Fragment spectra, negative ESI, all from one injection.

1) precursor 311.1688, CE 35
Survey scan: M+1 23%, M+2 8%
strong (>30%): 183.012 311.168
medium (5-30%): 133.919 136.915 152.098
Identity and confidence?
C17H27O3S-; most likely C17H28O3S as [M-H]-. No structure assigned. Estimated probability 0.77. Retention 22.8 min.
Ranked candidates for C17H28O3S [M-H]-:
C11-LAS, CCCCCCC(CCCC)c1ccc(S(=O)(=O)O)cc1 28%
4-undecan-3-ylbenzenesulfonic acid, CCCCCCCCC(CC)c1ccc(S(=O)(=O)O)cc1 12%
4-undecylbenzenesulfonic acid, CCCCCCCCCCCc1ccc(S(=O)(=O)O)cc1 6%
none of these 54%
Assigned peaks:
183.012 = C8H7O3S- (C9H20 lost)
311.168 = precursor

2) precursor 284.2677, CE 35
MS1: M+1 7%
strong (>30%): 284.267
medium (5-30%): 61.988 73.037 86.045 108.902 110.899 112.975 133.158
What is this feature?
Tentative composition C18H35O2-. What was isolated is the M+1 isotope of that ion. Retention 22.9 min.

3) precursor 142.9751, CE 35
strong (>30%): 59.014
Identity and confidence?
Tentative composition C2H4ClO5-. Another ion of the same compound would help confirm this. Estimated probability 0.70. The spectrum may be mixed. Retention 22.9 min.

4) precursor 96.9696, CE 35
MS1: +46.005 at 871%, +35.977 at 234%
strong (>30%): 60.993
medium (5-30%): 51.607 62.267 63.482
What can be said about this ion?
Tentative composition CH2ClO3-. This scan alone may not settle the call. Estimated probability 0.77. Retention 22.9 min.
Ranked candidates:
Carbonic acid, O=C(O)O as [M+Cl]- 20%
chloromethanetriol, OC(O)(O)Cl as [M-H]- 6%
none of these 74%
Assigned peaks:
60.993 = CHO3- (HCl lost)

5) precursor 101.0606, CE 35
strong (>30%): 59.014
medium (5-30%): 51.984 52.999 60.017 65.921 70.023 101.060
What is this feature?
C5H9O2-; most likely C5H10O2 as [M-H]-. No structure assigned. This scan alone may not settle the call. Estimated probability 0.71. Retention 22.8 min.
Assigned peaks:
59.014 = C2H3O2- (C3H6 lost)
101.060 = precursor

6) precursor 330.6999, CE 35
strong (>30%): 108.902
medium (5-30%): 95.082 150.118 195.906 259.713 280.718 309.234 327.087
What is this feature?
Reads as inorganic or metal-containing ion. Estimated probability 0.65. Retention 22.8 min.

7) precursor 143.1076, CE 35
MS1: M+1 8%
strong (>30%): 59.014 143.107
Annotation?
C8H15O2-; most likely C8H16O2 as [M-H]-. No structure assigned. Estimated probability 0.76. Retention 22.9 min.
Ranked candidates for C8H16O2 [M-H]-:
Hexyl acetate, CCCCCCOC(C)=O 25%
none of these 75%
Assigned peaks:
59.014 = C2H3O2- (C6H12 lost)
143.107 = precursor

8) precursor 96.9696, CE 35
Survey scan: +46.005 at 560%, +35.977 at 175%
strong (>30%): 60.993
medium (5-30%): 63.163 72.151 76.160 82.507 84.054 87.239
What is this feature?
Tentative composition CH2ClO3-. This scan alone may not settle the call. Some main peaks are unassigned, so the spectrum may be mixed. Retention 22.8 min.

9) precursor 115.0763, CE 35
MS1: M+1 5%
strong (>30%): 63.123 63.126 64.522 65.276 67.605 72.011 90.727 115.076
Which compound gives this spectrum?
Tentative composition C6H11O2-. This scan alone may not settle the call. Some main peaks are unassigned, so the spectrum may be mixed. Retention 22.9 min.

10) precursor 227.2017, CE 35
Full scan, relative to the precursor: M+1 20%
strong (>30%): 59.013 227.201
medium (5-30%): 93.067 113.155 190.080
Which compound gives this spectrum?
C14H27O2-; most likely C14H28O2 as [M-H]-. No structure assigned. Estimated probability 0.82. Retention 22.8 min.
Ranked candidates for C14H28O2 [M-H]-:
Dodecyl acetate, CCCCCCCCCCCCOC(C)=O 25%
dodecan-6-yl acetate, CCCCCCC(CCCCC)OC(C)=O 4%
10-methylundecyl acetate, CC(=O)OCCCCCCCCCC(C)C 3%
none of these 68%
Assigned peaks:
59.013 = C2H3O2- (C12H24 lost)
227.201 = precursor

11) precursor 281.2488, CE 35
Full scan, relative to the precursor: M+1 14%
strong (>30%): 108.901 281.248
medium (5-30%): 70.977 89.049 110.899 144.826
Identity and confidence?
Tentative composition C18H33O2-. Some main peaks are unassigned, so the spectrum may be mixed. Retention 22.9 min.

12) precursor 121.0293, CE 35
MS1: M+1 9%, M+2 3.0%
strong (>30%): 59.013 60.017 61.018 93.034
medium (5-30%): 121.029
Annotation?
C7H5O2-; most likely C7H6O2 as [M-H]-. No structure assigned. Retention 22.9 min.

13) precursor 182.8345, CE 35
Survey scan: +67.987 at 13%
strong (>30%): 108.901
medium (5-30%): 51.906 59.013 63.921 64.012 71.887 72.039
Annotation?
Reads as inorganic or metal-containing ion. Estimated probability 0.65. Retention 22.8 min.

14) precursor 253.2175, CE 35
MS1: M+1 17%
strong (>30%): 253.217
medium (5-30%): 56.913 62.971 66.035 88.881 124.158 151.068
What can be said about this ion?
Tentative composition C16H29O2-. Retention 22.9 min.

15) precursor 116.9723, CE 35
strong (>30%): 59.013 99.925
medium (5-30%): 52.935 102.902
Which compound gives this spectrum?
Reads as inorganic or metal-containing ion. Estimated probability 0.65. The spectrum may be mixed. Retention 22.8 min.

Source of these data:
Organism: Vibrio cholerae
MS platform: Thermo Fusion Orbitrap
Material: bacterial cells
Strain: N16961 background
Method: hilic neg
Run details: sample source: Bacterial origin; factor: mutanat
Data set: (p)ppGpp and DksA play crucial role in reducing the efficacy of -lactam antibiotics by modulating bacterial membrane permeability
